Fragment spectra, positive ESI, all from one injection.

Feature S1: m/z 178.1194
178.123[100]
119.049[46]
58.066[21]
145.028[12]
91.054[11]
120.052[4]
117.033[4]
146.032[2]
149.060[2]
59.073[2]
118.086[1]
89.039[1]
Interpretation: By mass alone: 58.066 C3H8N+. No confident formula. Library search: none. Elutes at 173 s.

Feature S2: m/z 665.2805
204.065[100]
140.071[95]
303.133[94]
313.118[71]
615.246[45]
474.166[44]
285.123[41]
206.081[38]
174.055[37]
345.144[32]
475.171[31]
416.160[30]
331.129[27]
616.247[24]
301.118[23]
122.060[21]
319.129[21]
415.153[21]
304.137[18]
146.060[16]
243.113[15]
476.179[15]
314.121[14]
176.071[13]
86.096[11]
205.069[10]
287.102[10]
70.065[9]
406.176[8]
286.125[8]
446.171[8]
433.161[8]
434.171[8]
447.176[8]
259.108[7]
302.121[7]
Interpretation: Tentative composition C34H41N4O10+. Elutes at 173 s.
Annotated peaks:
- 70.065: C4H8N+
- 86.096: C5H12N+
- 122.060: C7H8NO+
- 140.071: C7H10NO2+
- 146.060: C9H8NO+
- 174.055: C10H8NO2+
- 176.071: C10H10NO2+
- 204.065: C11H10NO3+
- 206.081: C11H12NO3+
- 243.113: C14H15N2O2+
- 259.108: C14H15N2O3+
- 285.123: C16H17N2O3+
- 287.102: C15H15N2O4+
- 301.118: C16H17N2O4+
- 303.133: C16H19N2O4+
- 313.118: C17H17N2O4+
- 319.129: C16H19N2O5+
- 331.129: C17H19N2O5+
- 345.144: C18H21N2O5+
- 406.176: C23H24N3O4+
- 415.153: C26H23O5+
- 416.160: C24H22N3O4+
- 433.161: C21H25N2O8+
- 434.171: C24H24N3O5+
- 446.171: C25H24N3O5+
- 447.176: C22H27N2O8+
- 474.166: C26H24N3O6+
- 475.171: C23H27N2O9+
- 476.179: C23H28N2O9+•
- 615.246: C33H35N4O8+

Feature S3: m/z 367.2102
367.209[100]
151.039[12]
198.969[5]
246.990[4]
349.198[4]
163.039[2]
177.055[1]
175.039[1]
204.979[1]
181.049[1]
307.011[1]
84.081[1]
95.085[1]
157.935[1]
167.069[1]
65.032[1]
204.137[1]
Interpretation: C20H31O6+; most likely C20H30O6 as [M+H]+. No structure assigned. A better scan would help confirm this. Elutes at 176 s.
Annotated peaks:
- 95.085: C7H11+
- 151.039: C8H7O3+
- 163.039: C9H7O3+
- 167.069: C9H11O3+
- 175.039: C10H7O3+
- 177.055: C10H9O3+
- 181.049: C9H9O4+
- 367.209: C20H31O6+ (precursor)

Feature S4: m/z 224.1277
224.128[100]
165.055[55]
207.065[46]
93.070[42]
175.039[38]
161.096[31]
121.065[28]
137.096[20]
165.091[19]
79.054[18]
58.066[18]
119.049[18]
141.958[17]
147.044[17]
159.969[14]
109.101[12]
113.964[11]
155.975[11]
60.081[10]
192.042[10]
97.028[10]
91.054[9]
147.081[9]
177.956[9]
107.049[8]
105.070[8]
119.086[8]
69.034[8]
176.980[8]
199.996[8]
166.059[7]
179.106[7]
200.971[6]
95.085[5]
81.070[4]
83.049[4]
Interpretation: Tentative composition C12H18NO3+. Elutes at 176 s.
Annotated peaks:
- 69.034: C4H5O+
- 79.054: C6H7+
- 81.070: C6H9+
- 83.049: C5H7O+
- 91.054: C7H7+
- 93.070: C7H9+
- 95.085: C7H11+
- 97.028: C5H5O2+
- 105.070: C8H9+
- 107.049: C7H7O+
- 109.101: C8H13+
- 119.049: C8H7O+
- 119.086: C9H11+
- 121.065: C8H9O+
- 137.096: C9H13O+
- 147.044: C9H7O2+
- 147.081: C10H11O+
- 161.096: C11H13O+
- 165.055: C9H9O3+
- 165.091: C10H13O2+
- 179.106: C11H15O2+
- 224.128: C12H18NO3+ (precursor)

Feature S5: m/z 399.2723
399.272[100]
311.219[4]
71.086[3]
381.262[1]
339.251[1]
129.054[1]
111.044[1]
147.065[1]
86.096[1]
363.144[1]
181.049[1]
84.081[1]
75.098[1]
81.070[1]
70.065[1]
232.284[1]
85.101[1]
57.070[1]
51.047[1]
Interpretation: Mass differences fit H2O to 381.262, C2H4O2 to 339.251. By mass alone: 86.096 C5H12N+, 85.101 C6H13+, 84.081 C5H10N+, 81.070 C6H9+, 71.086 C5H11+, 70.065 C4H8N+, 57.070 C4H9+. Possible markers: 86.096 (leucine or isoleucine immonium), 84.081 (lysine or pipecolate immonium), 70.065 (proline immonium). No confident formula. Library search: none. Elutes at 177 s.

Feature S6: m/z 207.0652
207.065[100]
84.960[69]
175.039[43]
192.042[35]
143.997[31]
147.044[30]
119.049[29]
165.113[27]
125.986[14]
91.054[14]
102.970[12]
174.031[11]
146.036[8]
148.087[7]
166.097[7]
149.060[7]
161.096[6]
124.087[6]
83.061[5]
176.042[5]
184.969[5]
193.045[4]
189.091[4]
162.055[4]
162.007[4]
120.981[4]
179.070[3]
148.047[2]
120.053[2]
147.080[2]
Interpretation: [M+H-H2O]+ of C11H12O5, probably Sinapic acid, COc1cc(C=CC(=O)O)cc(OC)c1O. Likely class: Cinnamic acids and derivatives. Elutes at 177 s.
Annotated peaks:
- 91.054: C7H7+ benzyl/tropylium
- 119.049: C8H7O+
- 146.036: C9H6O2+•
- 147.044: C9H7O2+ coumaroyl acylium
- 149.060: C9H9O2+
- 174.031: C10H6O3+•
- 175.039: C10H7O3+
- 192.042: C10H8O4+•
- 207.065: C11H11O4+ (precursor)
Possible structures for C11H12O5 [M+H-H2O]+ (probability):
- Sinapic acid, COc1cc(C=CC(=O)O)cc(OC)c1O, p=80%
- something else, p=20%

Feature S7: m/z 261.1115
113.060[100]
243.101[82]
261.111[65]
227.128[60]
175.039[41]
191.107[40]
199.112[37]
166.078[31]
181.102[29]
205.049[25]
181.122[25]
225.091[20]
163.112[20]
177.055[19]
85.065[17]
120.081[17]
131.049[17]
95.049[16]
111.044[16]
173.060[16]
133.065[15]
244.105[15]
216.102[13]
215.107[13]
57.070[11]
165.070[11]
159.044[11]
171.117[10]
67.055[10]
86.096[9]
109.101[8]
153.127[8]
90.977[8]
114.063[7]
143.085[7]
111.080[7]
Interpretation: Mass differences fit H2O to 243.101, 2 H2O to 225.091, CH2O2 to 215.107, C4H8 to 205.049. By mass alone: 171.117 C13H15+, 143.085 C11H11+, 120.081 C8H10N+, 109.101 C8H13+, 86.096 C5H12N+, 85.065 C5H9O+, 67.055 C5H7+, 57.070 C4H9+. Possible markers: 120.081 (phenylalanine immonium). No confident formula. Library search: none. Elutes at 178 s.

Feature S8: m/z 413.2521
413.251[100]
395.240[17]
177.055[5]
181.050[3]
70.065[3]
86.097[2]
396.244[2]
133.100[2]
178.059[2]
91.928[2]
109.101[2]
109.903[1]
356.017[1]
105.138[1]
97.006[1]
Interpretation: Mass differences fit H2O to 395.240. By mass alone: 109.101 C8H13+, 86.097 C5H12N+, 70.065 C4H8N+. Possible markers: 70.065 (proline immonium). No confident formula. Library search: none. Elutes at 179 s.

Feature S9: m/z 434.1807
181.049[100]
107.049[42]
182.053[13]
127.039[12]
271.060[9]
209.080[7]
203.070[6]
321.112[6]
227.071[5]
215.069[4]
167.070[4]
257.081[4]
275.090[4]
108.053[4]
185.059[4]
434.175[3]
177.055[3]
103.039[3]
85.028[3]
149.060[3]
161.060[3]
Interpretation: Tentative composition C22H28NO8+. Elutes at 180 s.
Annotated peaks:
- 107.049: C7H7O+
- 127.039: C6H7O3+
- 181.049: C9H9O4+
- 203.070: C12H11O3+
- 209.080: C11H13O4+
- 215.069: C13H11O3+
- 227.071: C14H11O3+
- 271.060: C15H11O5+
- 321.112: C20H17O4+

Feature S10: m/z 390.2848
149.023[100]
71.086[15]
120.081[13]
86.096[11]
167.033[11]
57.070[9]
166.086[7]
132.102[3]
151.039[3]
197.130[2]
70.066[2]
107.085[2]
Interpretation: Tentative composition C20H40NO6+. A better scan would help confirm this. Elutes at 180 s.
Annotated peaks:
- 57.070: C4H9+
- 71.086: C5H11+
- 149.023: C8H5O3+
- 166.086: C9H12NO2+
- 167.033: C8H7O4+

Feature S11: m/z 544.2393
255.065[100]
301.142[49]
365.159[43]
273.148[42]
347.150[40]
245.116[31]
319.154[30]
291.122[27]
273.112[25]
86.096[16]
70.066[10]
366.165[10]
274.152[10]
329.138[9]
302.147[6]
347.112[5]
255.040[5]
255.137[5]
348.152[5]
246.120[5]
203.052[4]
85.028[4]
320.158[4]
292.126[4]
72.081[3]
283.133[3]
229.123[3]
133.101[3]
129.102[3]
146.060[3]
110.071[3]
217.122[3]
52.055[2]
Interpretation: Tentative composition C25H38NO12+. Elutes at 180 s.
Annotated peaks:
- 85.028: C4H5O2+
- 245.116: C15H17O3+
- 255.065: C15H11O4+
- 255.137: C17H19O2+
- 273.112: C16H17O4+
- 273.148: C17H21O3+
- 291.122: C16H19O5+
- 301.142: C18H21O4+
- 319.154: C18H23O5+
- 347.150: C19H23O6+
- 365.159: C19H25O7+

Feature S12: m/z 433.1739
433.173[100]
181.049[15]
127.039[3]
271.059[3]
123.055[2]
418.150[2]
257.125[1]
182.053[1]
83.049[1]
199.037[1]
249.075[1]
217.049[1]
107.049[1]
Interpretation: Tentatively COc1cc(C=CC(=O)NCCCCNC(=O)C=Cc2ccc(O)cc2)ccc1O (C23H26N2O5, [M+Na]+). Likely class: Cinnamic acids and derivatives. This ion alone may not settle the call. Elutes at 182 s.
Annotated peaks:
- 83.049: C5H7O+
- 123.055: C6H7N2O+
- 127.039: C6H7O3+
- 181.049: C9H9O4+
- 199.037: C10H8NaO3+
- 217.049: C12H9O4+
- 249.075: C13H13O5+
- 257.125: C13H18N2NaO2+
- 271.059: C15H11O5+
- 418.150: C22H23N2NaO5+•
- 433.173: C23H26N2NaO5+ (precursor)

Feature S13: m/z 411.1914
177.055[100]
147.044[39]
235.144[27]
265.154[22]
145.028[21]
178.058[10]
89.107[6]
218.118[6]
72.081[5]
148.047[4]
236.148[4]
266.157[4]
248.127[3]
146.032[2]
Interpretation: [M+H]+ of C23H26N2O5, probably COc1cc(C=CC(=O)NCCCCNC(=O)C=Cc2ccc(O)cc2)ccc1O. Likely class: Cinnamic acids and derivatives. Elutes at 182 s.
Annotated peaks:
- 72.081: C4H10N+
- 89.107: C4H13N2+
- 145.028: C9H5O2+
- 147.044: C9H7O2+ coumaroyl acylium
- 177.055: C10H9O3+ feruloyl acylium
- 218.118: C13H16NO2+ (*CCCCNC(=O)C=Cc1ccc(O)cc1)
- 235.144: C13H19N2O2+ (*NCCCCNC(=O)C=Cc1ccc(O)cc1)
- 265.154: C14H21N2O3+
Possible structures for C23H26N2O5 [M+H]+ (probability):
- COc1cc(C=CC(=O)NCCCCNC(=O)C=Cc2ccc(O)cc2)ccc1O, p=72%
- Coumaroyl feruloylputrescine, COc1cc(C=CC(=O)N(CCCCN)C(=O)C=Cc2ccc(O)cc2)ccc1O, p=4%
- something else, p=24%

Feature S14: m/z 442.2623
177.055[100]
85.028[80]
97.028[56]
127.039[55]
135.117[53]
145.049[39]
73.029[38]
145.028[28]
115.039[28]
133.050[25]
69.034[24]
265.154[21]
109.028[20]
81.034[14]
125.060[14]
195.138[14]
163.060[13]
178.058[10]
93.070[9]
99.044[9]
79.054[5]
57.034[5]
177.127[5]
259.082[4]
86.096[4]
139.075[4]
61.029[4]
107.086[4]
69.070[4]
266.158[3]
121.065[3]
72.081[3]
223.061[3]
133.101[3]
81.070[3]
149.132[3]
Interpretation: C19H40NO10+; most likely C19H36O10 as [M+NH4]+. No structure assigned. Elutes at 183 s.
Annotated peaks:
- 57.034: C3H5O+
- 69.034: C4H5O+
- 73.029: C3H5O2+
- 79.054: C6H7+
- 81.034: C5H5O+
- 85.028: C4H5O2+
- 93.070: C7H9+
- 97.028: C5H5O2+
- 99.044: C5H7O2+
- 109.028: C6H5O2+
- 115.039: C5H7O3+
- 125.060: C7H9O2+
- 127.039: C6H7O3+
- 133.050: C5H9O4+
- 135.117: C10H15+
- 139.075: C8H11O2+
- 145.028: C9H5O2+
- 145.049: C6H9O4+
- 163.060: C6H11O5+
- 177.055: C10H9O3+
- 177.127: C12H17O+
- 195.138: C12H19O2+

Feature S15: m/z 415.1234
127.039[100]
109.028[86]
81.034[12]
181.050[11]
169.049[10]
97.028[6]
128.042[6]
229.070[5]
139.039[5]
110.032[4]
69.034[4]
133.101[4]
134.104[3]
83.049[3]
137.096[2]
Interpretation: C18H23O11+; most likely C18H22O11 as [M+H]+. No structure assigned. Elutes at 184 s.
Annotated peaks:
- 69.034: C4H5O+
- 81.034: C5H5O+
- 97.028: C5H5O2+
- 109.028: C6H5O2+
- 127.039: C6H7O3+
- 133.101: C10H13+
- 139.039: C7H7O3+
- 169.049: C8H9O4+
- 181.050: C9H9O4+
- 229.070: C10H13O6+

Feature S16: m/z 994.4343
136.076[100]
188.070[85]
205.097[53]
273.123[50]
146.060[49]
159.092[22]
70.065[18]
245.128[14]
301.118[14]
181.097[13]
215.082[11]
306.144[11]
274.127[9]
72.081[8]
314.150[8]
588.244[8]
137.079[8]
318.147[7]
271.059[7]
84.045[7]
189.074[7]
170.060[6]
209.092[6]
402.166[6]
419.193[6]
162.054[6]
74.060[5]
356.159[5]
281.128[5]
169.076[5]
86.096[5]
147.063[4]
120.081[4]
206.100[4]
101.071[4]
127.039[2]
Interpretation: By mass alone: 159.092 C10H11N2+, 84.045 C4H6NO+, 74.060 C3H8NO+, 72.081 C4H10N+, 70.065 C4H8N+. Possible markers: 159.092 (tryptophan immonium), 70.065 (proline immonium). No confident formula. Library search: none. Elutes at 186 s.

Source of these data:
Organism or sample type: Mus musculus
Instrument: Q Exactive
Study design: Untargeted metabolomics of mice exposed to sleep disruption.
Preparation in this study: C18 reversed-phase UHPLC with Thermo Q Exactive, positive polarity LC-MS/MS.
Run details: treatment: sleep disruption (group not specified); strain: C57BL/6N; method: C18 reversed-phase UHPLC, positive mode, Q Exactive
Title: ONR MouseStudy
